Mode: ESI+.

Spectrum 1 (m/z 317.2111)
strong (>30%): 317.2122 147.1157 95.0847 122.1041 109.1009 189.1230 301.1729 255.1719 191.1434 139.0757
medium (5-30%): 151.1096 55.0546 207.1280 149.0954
The ion is C20H29O3+. Retention time: 184 s.

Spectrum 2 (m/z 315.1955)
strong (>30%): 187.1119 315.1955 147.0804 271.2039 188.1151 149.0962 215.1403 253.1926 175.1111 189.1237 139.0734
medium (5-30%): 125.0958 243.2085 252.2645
The ion is C20H27O3+. Retention time: 187 s.

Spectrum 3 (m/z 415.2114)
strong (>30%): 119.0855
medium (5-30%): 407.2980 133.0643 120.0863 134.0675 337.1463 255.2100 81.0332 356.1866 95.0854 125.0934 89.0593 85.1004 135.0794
C24H31O6+; most likely C24H30O6 as [M+H]+. No structure assigned. Confidence 0.72. Retention time: 185 s.
Peak formulas, by exact mass: 81.0332: C5H5O+; 85.1004: C6H13+; 95.0854: C7H11+; 119.0855: C9H11+; 133.0643: C9H9O+; 135.0794: C9H11O+; 255.2100: C19H27+

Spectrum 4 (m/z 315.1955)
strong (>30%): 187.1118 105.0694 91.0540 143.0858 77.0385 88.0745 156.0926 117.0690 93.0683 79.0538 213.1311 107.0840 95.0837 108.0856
The ion is C20H27O3+. Retention time: 187 s.

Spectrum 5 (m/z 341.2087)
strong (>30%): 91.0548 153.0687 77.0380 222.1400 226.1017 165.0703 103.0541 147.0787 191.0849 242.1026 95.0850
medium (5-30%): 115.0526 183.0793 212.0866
Tentative composition C20H30NaO3+. This scan alone may not settle the call. Confidence 0.83. Retention time: 181 s.
Peak formulas, by exact mass: 77.0380: C6H5+; 91.0548: C7H7+; 95.0850: C7H11+; 103.0541: C8H7+; 147.0787: C8H12NaO+; 165.0703: C13H9+; 183.0793: C13H11O+; 222.1400: C17H18+•
Ranked candidates for C20H30O3 [M+Na]+: Oxymesterone, CC12CCC(=O)C(O)=C1CCC1C2CCC2(C)C1CCC2(C)O (0.17); something else (0.83)

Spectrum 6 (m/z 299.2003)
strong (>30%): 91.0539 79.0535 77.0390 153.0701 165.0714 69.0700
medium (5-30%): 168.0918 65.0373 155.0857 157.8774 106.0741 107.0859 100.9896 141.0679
C20H27O2+; most likely C20H26O2 as [M+H]+. No structure assigned. Confidence 0.75. Retention time: 182 s.
Peak formulas, by exact mass: 69.0700: C5H9+; 77.0390: C6H5+; 79.0535: C6H7+; 91.0539: C7H7+; 107.0859: C8H11+; 153.0701: C12H9+; 155.0857: C12H11+

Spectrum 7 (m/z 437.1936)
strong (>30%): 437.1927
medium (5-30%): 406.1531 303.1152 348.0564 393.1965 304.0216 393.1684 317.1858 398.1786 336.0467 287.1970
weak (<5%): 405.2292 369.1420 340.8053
Tentative composition C24H30NaO6+. This scan alone may not settle the call. Retention time: 186 s.

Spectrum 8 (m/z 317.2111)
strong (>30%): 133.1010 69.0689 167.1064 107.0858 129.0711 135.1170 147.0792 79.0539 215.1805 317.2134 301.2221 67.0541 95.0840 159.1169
Small ions: 159.1169 C12H15+, 135.1170 C10H15+, 133.1010 C10H13+, 107.0858 C8H11+, 79.0539 C6H7+, 67.0541 C5H7+. Formula: undetermined. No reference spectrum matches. Retention time: 183 s.

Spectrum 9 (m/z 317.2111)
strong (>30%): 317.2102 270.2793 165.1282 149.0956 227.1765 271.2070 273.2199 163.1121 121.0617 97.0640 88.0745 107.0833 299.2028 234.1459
The ion is C20H29O3+. Retention time: 185 s.

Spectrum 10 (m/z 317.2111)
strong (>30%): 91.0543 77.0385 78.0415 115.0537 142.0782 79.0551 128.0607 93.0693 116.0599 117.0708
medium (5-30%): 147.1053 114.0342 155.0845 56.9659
C20H29O3+; most likely C20H28O3 as [M+H]+. No structure assigned. Confidence 0.76. Retention time: 186 s.
Peak formulas, by exact mass: 77.0385: C6H5+; 79.0551: C6H7+; 91.0543: C7H7+; 93.0693: C7H9+; 115.0537: C9H7+; 117.0708: C9H9+; 142.0782: C11H10+•; 155.0845: C12H11+

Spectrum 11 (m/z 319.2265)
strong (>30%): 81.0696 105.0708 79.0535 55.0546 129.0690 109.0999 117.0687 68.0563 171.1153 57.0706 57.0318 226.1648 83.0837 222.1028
C20H31O3+; most likely C20H30O3 as [M+H]+. No structure assigned. Retention time: 178 s.

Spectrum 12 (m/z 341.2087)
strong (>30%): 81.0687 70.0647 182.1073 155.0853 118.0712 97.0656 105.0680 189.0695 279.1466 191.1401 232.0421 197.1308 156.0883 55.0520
Small ions: 97.0656 C6H9O+, 70.0647 C4H8N+. Formula: undetermined. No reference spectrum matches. Retention time: 182 s.

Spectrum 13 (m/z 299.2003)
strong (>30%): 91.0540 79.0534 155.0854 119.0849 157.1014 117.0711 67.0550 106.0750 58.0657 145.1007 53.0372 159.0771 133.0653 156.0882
The ion is C20H27O2+. Retention time: 182 s.

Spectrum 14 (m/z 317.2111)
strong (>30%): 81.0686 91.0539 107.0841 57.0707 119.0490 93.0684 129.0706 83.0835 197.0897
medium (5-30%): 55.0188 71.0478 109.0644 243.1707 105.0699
The ion is C20H29O3+. Retention time: 183 s.

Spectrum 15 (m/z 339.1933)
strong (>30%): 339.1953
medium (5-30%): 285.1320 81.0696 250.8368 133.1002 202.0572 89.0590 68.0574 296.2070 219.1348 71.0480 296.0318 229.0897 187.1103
Small ions: 133.1002 C10H13+, 89.0590 C4H9O2+, 81.0696 C6H9+. Formula: undetermined. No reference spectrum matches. Retention time: 179 s.

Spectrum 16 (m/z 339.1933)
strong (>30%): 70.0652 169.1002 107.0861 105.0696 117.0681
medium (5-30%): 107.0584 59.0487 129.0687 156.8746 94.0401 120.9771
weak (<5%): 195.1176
Small ions: 169.1002 C13H13+, 107.0861 C8H11+, 105.0696 C8H9+, 70.0652 C4H8N+, 59.0487 C3H7O+. Formula: undetermined. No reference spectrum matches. Retention time: 180 s.

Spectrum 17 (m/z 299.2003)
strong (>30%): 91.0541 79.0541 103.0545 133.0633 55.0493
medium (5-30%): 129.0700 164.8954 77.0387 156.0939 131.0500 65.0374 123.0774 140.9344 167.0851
C20H27O2+; most likely C20H26O2 as [M+H]+. No structure assigned. Confidence 0.80. Retention time: 179 s.
Peak formulas, by exact mass: 77.0387: C6H5+; 79.0541: C6H7+; 91.0541: C7H7+; 103.0545: C8H7+; 129.0700: C10H9+; 131.0500: C9H7O+; 156.0939: C12H12+•; 167.0851: C13H11+
Ranked candidates for C20H26O2 [M+H]+: Norethynodrel, C#CC1(O)CCC2C3CCC4=C(CCC(=O)C4)C3CCC21C (0.08); C#CC1CC2C(=CC1=O)CCC1C2CCC2(C)C(O)CCC12 (0.07); Norethindrone, C#CC1(O)CCC2C3CCC4=CC(=O)CCC4C3CCC21C (0.04); something else (0.81)

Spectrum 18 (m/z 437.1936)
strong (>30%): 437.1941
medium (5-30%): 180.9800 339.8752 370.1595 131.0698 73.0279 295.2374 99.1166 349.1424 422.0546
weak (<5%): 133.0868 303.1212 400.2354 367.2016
Tentative composition C24H30NaO6+. This scan alone may not settle the call. Retention time: 184 s.

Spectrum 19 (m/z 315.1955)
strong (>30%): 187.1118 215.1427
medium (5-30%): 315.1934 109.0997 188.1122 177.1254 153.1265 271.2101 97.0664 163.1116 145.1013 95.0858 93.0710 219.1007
The ion is C20H27O3+. Retention time: 185 s.

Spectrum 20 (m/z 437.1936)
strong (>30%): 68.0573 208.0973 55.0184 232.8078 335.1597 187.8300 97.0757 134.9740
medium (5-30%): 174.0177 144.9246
Tentative composition C24H30NaO6+. This scan alone may not settle the call. Much of the strong signal is not assigned to this ion. Retention time: 184 s.

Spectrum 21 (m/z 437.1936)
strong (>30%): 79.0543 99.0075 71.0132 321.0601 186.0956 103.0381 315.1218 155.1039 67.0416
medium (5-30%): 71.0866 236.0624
[M+Na]+ of C24H30O6; a weak lead is Eplerenone, COC(=O)C1CC2=CC(=O)CCC2(C)C23OC2CC2(C)C(CCC24CCC(=O)O4)C13 or something close to it. This scan alone may not settle the call. Confidence 0.57. Retention time: 179 s.
Peak formulas, by exact mass: 71.0132: C3H3O2+; 79.0543: C6H7+; 99.0075: C4H3O3+; 103.0381: C4H7O3+; 155.1039: C7H16NaO2+
Ranked candidates for C24H30O6 [M+Na]+: Eplerenone, COC(=O)C1CC2=CC(=O)CCC2(C)C23OC2CC2(C)C(CCC24CCC(=O)O4)C13 (0.28); something else (0.72)

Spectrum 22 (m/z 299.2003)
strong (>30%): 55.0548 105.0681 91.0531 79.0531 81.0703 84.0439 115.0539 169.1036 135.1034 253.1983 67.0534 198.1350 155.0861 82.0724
The ion is C20H27O2+. Retention time: 181 s.

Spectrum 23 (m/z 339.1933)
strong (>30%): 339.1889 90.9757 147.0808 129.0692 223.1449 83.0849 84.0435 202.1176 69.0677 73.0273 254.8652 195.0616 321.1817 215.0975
Losses from the precursor: H2O to 321.1817. Small ions: 129.0692 C10H9+, 84.0435 C4H6NO+, 83.0849 C6H11+. Formula: undetermined. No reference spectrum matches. Retention time: 180 s.

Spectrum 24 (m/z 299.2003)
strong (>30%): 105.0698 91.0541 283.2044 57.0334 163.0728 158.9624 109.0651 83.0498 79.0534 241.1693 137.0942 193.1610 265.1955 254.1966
The ion is C20H27O2+. Retention time: 181 s.

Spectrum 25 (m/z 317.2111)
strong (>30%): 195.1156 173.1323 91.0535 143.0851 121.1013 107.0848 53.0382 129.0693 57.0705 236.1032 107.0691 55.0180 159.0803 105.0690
The ion is C20H29O3+. Confidence 0.96. Retention time: 184 s.
Peak formulas, by exact mass: 53.0382: C4H5+; 55.0180: C3H3O+; 57.0705: C4H9+; 91.0535: C7H7+; 105.0690: C8H9+; 107.0848: C8H11+; 121.1013: C9H13+; 129.0693: C10H9+; 143.0851: C11H11+; 159.0803: C11H11O+; 173.1323: C13H17+

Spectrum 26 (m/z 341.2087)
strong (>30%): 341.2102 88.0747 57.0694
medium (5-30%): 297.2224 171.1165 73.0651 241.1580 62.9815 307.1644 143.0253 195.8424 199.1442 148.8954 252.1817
Tentative composition C20H30NaO3+. This scan alone may not settle the call. Retention time: 182 s.

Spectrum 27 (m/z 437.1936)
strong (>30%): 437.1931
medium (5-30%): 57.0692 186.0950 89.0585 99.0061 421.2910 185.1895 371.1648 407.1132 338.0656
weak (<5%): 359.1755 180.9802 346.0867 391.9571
Tentative composition C24H30NaO6+. This scan alone may not settle the call. Retention time: 179 s.

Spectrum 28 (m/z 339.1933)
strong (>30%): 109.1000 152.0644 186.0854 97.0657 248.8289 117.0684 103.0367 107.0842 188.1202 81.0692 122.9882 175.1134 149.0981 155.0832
Small ions: 81.0692 C6H9+. Formula: undetermined. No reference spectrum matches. Retention time: 179 s.

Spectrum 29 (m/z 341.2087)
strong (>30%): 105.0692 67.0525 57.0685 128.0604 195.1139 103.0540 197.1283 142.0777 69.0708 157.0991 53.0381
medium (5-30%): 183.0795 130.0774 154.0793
Tentative composition C20H30NaO3+. Confidence 0.55. Retention time: 182 s.
Peak formulas, by exact mass: 53.0381: C4H5+; 69.0708: C5H9+; 103.0540: C8H7+; 105.0692: C8H9+; 130.0774: C10H10+•; 142.0777: C11H10+•; 183.0795: C13H11O+

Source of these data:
Species: Tunicata
MS platform: 6545 Q-TOF LC/MS
Preparation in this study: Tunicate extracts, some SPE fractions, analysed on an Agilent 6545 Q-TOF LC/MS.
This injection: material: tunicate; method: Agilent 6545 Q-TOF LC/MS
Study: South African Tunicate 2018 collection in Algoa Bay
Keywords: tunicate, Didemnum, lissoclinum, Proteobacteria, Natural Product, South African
